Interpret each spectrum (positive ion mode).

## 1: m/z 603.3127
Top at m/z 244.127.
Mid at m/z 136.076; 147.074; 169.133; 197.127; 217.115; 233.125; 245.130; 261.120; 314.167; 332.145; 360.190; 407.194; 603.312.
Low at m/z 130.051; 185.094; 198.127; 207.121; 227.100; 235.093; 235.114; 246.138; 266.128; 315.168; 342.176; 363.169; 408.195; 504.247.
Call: Likely CC(C)C(N)C(=O)N1CCCC1C(=O)NC(Cc1ccc(O)cc1)C(=O)N1CCCC1C(=O)NC(CCC(N)=O)C(=O)O or a close isomer (C29H42N6O8, [M+H]+). Class: Polypeptides. Confidence 0.78. Retention 147 s.
Peak assignments: 136.076 C8H10NO+; 233.125 C8H17N4O4+; 261.120 C9H17N4O5+; 332.145 C13H22N3O7+; 603.312 C29H43N6O8+ (precursor)
Ranked candidates for C29H42N6O8 [M+H]+: CC(C)C(N)C(=O)N1CCCC1C(=O)NC(Cc1ccc(O)cc1)C(=O)N1CCCC1C(=O)NC(CCC(N)=O)C(=O)O (78%); not listed (22%)

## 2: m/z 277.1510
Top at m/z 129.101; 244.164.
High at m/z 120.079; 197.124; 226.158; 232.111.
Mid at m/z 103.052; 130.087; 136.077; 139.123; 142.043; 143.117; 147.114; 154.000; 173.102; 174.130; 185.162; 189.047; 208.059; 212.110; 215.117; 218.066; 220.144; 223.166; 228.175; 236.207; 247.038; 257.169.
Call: By mass alone: 173.102 C6H13N4O2+, 139.123 C8H15N2+. Retention 147 s.

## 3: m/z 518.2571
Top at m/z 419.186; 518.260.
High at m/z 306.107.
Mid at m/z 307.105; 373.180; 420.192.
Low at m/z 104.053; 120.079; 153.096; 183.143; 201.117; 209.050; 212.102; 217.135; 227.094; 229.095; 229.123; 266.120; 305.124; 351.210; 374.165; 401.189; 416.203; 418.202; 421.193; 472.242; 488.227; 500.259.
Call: Ion C23H37N5NaO7+, likely [M+Na]+ of C23H37N5O7; structure open. Retention 187 s.

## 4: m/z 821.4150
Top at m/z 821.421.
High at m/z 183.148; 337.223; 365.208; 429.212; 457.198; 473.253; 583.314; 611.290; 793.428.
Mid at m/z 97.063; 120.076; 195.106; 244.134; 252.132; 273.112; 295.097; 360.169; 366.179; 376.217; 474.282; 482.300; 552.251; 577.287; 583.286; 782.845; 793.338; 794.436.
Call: Ion C41H57N8O10+, likely [M+H]+ of C41H56N8O10; structure open. This scan alone may not settle the call. Confidence 0.71. Retention 254 s.
Peak assignments: 120.076 C3H10N3O2+; 244.134 C15H18NO2+; 793.428 C40H57N8O9+; 821.421 C41H57N8O10+ (precursor)

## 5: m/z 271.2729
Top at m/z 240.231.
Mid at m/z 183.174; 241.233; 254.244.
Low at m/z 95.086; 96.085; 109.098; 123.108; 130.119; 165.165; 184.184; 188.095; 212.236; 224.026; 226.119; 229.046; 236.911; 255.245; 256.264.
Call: Mass differences fit CH5N to 240.231. Formula candidates: C16H35N2O+ 0.73. The first would be C16H34N2O as [M+H]+. Under C16H35N2O+: peaks explained: 240.231 C15H30NO+, 183.174 C12H23O+. Retention 292 s.

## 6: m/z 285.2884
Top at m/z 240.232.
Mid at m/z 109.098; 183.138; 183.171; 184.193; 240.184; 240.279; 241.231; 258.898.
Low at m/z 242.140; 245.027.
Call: Mass differences fit C2H7N to 240.232. Formula candidates: C17H37N2O+ 0.09. Retention 294 s.

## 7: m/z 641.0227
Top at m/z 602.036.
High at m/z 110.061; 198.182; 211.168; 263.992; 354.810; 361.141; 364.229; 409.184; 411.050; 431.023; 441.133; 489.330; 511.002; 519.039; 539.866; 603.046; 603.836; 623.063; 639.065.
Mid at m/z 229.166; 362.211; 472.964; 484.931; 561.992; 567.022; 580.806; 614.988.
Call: Mass differences fit C2H2O3 to 567.022. By mass alone: 110.061 C6H8NO+. Retention 306 s.

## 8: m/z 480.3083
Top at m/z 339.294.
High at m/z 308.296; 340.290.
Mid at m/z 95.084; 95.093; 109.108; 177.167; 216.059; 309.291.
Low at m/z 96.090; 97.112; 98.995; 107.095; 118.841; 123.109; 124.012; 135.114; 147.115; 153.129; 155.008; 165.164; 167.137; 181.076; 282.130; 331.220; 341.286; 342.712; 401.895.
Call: The ion is C23H47NO7P+. Some main peaks are unassigned, so the spectrum may be mixed. Retention 366 s.

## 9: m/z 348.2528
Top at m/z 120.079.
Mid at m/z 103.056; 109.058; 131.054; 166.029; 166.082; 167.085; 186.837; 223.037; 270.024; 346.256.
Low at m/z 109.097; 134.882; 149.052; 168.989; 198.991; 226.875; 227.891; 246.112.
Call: The ion is C21H34NO3+. This scan alone may not settle the call. Confidence 0.98. Retention 391 s.
Peak assignments: 167.085 C13H11+

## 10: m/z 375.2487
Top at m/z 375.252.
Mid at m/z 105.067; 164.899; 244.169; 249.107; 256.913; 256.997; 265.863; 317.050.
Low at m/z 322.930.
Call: Ion formula probably C21H36NaO4+. Another ion of the same compound would help confirm this. Retention 398 s.

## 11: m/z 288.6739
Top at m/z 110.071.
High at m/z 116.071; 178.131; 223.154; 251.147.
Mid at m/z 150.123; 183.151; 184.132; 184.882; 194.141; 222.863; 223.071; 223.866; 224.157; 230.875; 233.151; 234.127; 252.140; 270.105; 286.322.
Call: No confident match or formula. Retention 739 s.

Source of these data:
Organism or sample type: Vibrio coralliilyticus
MS platform: maXis
Run details: treatment: monoculture; method: C18 reversed phase, ESI positive, maXis Q-TOF; setting: 20 °C; material: bacterial culture
Title: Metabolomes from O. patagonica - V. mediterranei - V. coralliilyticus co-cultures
Tags: Coral, vibrio, Coral bleaching
